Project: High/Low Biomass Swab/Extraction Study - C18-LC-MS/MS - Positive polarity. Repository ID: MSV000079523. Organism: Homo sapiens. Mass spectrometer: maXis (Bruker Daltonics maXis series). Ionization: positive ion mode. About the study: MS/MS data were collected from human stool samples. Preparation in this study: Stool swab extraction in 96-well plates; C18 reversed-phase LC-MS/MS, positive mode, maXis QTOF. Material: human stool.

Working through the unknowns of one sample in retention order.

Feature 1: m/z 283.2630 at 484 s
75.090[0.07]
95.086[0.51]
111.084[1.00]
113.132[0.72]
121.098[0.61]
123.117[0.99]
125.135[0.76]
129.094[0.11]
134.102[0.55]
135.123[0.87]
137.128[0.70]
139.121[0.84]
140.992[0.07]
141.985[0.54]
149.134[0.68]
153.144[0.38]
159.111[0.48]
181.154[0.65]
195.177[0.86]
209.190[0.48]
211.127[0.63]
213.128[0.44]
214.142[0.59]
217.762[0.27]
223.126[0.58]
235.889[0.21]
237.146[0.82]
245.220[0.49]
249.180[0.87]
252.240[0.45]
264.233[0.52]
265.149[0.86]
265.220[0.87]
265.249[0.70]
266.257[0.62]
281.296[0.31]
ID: Tentative composition C18H35O2+. Much of the strong signal is not assigned to this ion.

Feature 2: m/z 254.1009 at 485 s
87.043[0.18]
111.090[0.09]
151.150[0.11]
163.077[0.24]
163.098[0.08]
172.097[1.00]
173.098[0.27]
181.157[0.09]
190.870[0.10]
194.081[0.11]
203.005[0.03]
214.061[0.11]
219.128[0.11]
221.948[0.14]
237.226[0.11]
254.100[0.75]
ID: Ion C10H17NNaO5+, likely [M+Na]+ of C10H17NO5; structure open. A better scan would help confirm this. Confidence 0.74.
Chance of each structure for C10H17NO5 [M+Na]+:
  2-[acetyl(2-acetyloxyethyl)amino]ethyl acetate, CC(=O)OCCN(CCOC(C)=O)C(C)=O, p=0.42
  not listed, p=0.58
Annotated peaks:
  87.043: C4H7O2+
  163.077: C10H11O2+
  163.098: C7H15O4+
  172.097: C8H14NO3+
  194.081: C10H12NO3+
  254.100: C10H17NNaO5+ precursor

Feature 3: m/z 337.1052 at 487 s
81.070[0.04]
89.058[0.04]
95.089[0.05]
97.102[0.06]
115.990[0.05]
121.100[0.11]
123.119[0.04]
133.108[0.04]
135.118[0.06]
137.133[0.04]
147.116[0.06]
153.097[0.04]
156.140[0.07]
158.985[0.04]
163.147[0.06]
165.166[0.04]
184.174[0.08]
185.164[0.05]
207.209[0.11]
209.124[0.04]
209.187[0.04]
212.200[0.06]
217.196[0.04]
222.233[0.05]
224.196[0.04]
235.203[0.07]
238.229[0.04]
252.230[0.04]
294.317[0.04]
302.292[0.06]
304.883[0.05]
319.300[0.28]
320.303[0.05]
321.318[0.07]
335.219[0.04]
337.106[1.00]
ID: Tentative composition C18H18NaO5+. Another ion of the same compound would help confirm this.

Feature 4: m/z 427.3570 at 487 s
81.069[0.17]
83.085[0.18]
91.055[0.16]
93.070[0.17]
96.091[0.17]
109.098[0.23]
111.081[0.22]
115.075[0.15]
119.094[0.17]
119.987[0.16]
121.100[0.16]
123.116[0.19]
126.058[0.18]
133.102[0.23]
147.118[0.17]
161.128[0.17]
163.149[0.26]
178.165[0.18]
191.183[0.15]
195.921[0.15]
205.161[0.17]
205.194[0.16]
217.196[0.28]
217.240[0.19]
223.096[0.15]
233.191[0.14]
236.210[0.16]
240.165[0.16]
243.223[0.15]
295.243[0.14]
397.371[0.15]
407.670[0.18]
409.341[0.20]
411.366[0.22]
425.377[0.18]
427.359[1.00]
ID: Ion formula C29H47O2+; adduct and structure open.

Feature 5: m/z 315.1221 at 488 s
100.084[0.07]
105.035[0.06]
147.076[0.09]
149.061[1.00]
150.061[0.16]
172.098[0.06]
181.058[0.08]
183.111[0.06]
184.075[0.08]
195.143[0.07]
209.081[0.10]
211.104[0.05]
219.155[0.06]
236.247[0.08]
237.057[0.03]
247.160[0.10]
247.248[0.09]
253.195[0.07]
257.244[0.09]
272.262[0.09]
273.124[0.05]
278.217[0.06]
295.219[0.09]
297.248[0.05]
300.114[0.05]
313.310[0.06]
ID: [M+H]+ of C18H18O5; a weak lead is Diethylene glycol dibenzoate, O=C(OCCOCCOC(=O)c1ccccc1)c1ccccc1 or something close to it. Confidence 0.57.
Chance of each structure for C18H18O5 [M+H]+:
  Diethylene glycol dibenzoate, O=C(OCCOCCOC(=O)c1ccccc1)c1ccccc1, p=0.43
  not listed, p=0.57
Annotated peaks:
  105.035: C7H5O+
  149.061: C9H9O2+
  209.081: C11H13O4+

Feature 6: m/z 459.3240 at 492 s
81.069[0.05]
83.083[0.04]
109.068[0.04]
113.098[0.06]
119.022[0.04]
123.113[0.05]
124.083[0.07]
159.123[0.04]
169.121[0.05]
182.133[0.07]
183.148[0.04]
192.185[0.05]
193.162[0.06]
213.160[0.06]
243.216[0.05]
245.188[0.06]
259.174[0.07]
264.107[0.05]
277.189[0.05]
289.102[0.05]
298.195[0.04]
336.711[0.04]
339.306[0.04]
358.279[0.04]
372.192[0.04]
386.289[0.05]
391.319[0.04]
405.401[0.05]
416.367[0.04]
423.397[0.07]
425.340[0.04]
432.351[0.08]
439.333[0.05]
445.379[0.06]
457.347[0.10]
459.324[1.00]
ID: Tentative composition C30H44NaO2+. Another ion of the same compound would help confirm this.

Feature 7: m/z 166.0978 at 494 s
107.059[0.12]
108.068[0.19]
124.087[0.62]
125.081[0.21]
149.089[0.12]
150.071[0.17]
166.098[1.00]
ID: Ion C8H12N3O+, likely [M+H]+ of C8H11N3O; structure open. A better scan would help confirm this. Confidence 0.74.
Chance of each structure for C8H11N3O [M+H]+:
  N-(2,5-dimethylpyrimidin-4-yl)acetamide, CC(=O)Nc1nc(C)ncc1C (in silico), p=0.07
  CC(=O)Nc1cnc(C)nc1C (in silico), p=0.03
  CC(=O)Nc1nc(C)cnc1C (in silico), p=0.03
  not listed, p=0.87
Annotated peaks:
  107.059: C6H7N2+
  124.087: C6H10N3+
  166.098: C8H12N3O+ precursor

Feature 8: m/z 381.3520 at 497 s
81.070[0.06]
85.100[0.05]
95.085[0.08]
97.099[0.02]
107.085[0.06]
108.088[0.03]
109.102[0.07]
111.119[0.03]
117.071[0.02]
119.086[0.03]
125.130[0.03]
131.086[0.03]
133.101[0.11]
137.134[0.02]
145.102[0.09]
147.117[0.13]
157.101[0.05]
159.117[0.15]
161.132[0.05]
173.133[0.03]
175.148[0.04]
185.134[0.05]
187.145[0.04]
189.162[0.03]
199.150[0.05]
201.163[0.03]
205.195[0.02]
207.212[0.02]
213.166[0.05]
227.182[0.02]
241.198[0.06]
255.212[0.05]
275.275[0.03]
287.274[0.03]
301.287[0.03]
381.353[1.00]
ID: Ion C28H45+, likely [M+H-2H2O]+ of C28H48O2; structure open. Confidence 0.79.
Chance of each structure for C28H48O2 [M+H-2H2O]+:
  CC(C)C(C)CCC(C)C1CCC2C3C(O)C=C4CC(O)CCC4(C)C3CCC12C, p=0.10
  not listed, p=0.90
Annotated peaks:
  81.070: C6H9+
  85.100: C6H13+
  95.085: C7H11+
  107.085: C8H11+
  109.102: C8H13+
  117.071: C9H9+
  119.086: C9H11+
  131.086: C10H11+
  133.101: C10H13+
  137.134: C10H17+
  145.102: C11H13+
  147.117: C11H15+
  157.101: C12H13+
  159.117: C12H15+
  161.132: C12H17+
  173.133: C13H17+
  175.148: C13H19+
  185.134: C14H17+
  199.150: C15H19+
  201.163: C15H21+
  205.195: C15H25+
  207.212: C15H27+
  213.166: C16H21+
  227.182: C17H23+
  255.212: C19H27+
  275.275: C20H35+
  287.274: C21H35+
  301.287: C22H37+
  381.353: C28H45+ precursor

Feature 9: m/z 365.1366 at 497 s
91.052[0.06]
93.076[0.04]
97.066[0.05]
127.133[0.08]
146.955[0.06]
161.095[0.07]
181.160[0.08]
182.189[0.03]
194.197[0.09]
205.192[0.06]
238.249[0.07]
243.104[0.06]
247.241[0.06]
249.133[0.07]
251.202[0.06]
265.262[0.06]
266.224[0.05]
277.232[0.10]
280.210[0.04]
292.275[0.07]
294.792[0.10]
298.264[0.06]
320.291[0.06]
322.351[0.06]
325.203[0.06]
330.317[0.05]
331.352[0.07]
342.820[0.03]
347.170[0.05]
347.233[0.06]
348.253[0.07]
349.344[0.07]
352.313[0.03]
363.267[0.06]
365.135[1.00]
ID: Ion formula C20H22NaO5+; adduct and structure open. Another ion of the same compound would help confirm this.

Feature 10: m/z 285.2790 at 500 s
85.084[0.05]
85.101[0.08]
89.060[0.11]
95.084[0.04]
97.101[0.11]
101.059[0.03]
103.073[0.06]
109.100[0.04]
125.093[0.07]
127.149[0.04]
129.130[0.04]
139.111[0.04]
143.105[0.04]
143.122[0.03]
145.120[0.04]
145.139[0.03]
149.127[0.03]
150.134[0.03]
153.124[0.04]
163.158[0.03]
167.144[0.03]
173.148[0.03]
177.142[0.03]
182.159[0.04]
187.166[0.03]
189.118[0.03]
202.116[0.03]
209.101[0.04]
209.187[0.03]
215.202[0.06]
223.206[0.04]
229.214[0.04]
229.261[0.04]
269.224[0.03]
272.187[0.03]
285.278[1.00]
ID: Ion formula C18H37O2+; adduct and structure open.

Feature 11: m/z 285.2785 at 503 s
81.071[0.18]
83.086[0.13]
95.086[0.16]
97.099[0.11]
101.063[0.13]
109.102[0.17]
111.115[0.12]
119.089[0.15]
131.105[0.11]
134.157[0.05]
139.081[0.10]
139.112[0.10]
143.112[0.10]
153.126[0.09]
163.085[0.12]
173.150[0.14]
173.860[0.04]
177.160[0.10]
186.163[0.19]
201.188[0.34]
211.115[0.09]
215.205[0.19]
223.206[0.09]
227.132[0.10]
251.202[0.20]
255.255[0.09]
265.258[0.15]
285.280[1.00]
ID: Tentative composition C18H37O2+.

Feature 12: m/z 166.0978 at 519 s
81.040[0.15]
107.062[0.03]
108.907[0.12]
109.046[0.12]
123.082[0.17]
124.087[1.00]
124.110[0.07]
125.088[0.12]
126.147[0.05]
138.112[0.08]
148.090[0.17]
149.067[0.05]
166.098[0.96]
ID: Tentative composition C8H12N3O+. Confidence 0.68.
Chance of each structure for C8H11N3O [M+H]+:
  N-(2,4-diaminophenyl)acetamide, CC(=O)Nc1ccc(N)cc1N, p=0.09
  CC(=O)Nc1cc(C)cc(N)n1 (in silico), p=0.05
  not listed, p=0.86
Annotated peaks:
  124.087: C6H10N3+
  166.098: C8H12N3O+ precursor

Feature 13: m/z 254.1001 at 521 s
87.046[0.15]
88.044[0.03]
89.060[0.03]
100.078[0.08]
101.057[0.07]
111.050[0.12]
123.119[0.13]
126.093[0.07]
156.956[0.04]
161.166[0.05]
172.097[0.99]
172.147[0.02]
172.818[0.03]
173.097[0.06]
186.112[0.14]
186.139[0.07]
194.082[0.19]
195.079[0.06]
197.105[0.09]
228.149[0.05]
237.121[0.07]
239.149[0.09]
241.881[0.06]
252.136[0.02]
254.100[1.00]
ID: Tentatively 2-[acetyl(2-acetyloxyethyl)amino]ethyl acetate, CC(=O)OCCN(CCOC(C)=O)C(C)=O (C10H17NO5, [M+Na]+). Likely class: Carboxylic acids and derivatives. A better scan would help confirm this. Confidence 0.51.
Chance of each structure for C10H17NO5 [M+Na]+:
  2-[acetyl(2-acetyloxyethyl)amino]ethyl acetate, CC(=O)OCCN(CCOC(C)=O)C(C)=O, p=0.51
  not listed, p=0.49
Annotated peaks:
  172.097: C8H14NO3+
  194.082: C10H12NO3+
  254.100: C10H17NNaO5+ precursor

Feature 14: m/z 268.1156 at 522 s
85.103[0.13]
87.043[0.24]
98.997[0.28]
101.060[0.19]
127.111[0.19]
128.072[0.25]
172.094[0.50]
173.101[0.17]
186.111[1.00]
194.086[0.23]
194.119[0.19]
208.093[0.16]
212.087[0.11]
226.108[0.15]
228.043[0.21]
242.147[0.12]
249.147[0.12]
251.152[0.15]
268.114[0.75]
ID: Losses from the precursor: C2H4O2 to 208.093. Small ions: 128.072 C6H10NO2+, 87.043 C4H7O2+, 85.103 C6H13+.

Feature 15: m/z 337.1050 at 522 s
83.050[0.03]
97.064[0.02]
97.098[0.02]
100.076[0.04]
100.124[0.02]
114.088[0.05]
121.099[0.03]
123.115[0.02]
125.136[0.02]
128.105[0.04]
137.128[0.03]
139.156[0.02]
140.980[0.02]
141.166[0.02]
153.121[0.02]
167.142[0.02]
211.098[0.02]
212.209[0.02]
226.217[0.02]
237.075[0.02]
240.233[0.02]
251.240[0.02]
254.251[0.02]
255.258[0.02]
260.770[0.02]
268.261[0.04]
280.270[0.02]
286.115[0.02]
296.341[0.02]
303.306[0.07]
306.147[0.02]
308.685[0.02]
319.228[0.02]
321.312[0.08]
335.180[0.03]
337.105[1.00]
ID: Tentative composition C18H18NaO5+. Another ion of the same compound would help confirm this.

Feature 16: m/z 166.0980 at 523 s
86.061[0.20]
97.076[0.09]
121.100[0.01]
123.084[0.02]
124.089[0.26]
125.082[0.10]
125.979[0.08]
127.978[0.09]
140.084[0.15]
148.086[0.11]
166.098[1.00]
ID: Tentative composition C8H12N3O+. A better scan would help confirm this.
